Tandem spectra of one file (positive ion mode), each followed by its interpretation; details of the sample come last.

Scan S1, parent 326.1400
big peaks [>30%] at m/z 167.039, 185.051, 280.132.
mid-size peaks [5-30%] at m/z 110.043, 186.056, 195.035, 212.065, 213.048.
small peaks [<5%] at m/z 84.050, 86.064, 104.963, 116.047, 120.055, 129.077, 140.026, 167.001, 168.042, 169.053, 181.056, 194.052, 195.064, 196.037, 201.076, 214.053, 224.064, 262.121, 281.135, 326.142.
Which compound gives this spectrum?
Tentative composition C19H20NO4+. Some main peaks are unassigned, so the spectrum may be mixed. It comes off at 4.6 min.

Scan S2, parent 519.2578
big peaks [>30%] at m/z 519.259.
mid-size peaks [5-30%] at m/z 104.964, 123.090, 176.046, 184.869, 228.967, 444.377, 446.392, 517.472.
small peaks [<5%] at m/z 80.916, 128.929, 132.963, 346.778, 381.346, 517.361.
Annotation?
Tentative composition C27H34F3N4O3+. This scan alone may not settle the call. It comes off at 6.4 min.

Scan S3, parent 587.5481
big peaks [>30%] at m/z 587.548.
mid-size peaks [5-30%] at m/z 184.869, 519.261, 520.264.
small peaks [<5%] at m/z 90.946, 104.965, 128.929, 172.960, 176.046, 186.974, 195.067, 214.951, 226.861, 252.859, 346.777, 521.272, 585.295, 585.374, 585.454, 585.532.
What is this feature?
Reads as inorganic or metal-containing ion. This scan alone may not settle the call. (p = 0.78). It comes off at 7.0 min.

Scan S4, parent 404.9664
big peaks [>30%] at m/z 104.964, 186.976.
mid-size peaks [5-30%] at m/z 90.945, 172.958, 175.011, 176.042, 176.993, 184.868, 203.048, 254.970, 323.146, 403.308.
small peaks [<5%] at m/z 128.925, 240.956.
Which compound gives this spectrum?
Reads as inorganic or metal-containing ion. (p = 0.80). It comes off at 7.4 min.

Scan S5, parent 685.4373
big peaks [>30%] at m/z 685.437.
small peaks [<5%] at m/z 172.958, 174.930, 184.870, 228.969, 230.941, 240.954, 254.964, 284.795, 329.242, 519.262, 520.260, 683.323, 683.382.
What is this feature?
Tentative composition C42H63NaO4P+. This ion alone may not settle the call. It comes off at 6.6 min.

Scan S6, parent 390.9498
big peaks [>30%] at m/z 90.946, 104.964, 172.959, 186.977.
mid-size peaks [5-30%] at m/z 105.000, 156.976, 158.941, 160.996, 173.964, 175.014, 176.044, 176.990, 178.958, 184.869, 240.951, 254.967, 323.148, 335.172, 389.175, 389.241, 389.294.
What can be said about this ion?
Reads as inorganic or metal-containing ion. (p = 0.80). It comes off at 7.8 min.

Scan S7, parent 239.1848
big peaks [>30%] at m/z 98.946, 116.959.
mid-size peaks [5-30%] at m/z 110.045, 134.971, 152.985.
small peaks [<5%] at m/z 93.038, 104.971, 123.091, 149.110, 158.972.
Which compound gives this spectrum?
Reads as inorganic or metal-containing ion. (p = 0.80). It comes off at 4.7 min.

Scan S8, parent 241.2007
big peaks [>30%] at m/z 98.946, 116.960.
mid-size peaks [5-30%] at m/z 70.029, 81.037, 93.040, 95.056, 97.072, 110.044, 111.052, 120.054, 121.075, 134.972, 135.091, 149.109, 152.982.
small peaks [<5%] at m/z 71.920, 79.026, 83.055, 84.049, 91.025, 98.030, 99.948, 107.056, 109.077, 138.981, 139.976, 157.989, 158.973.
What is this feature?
No confident formula. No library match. It comes off at 4.5 min.

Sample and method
Organism or sample type: Paenibacillus
Acquired on: impact HD
Study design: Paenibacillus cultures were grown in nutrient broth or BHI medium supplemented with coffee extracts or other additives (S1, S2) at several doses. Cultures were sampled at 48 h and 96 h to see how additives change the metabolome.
Material: bacterial culture extract
Time: 48 h
Medium: Nutrient Broth
Treatment: coffee extract
Dataset: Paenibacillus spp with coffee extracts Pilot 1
Keywords: Paenibacillus, Coffee
Repository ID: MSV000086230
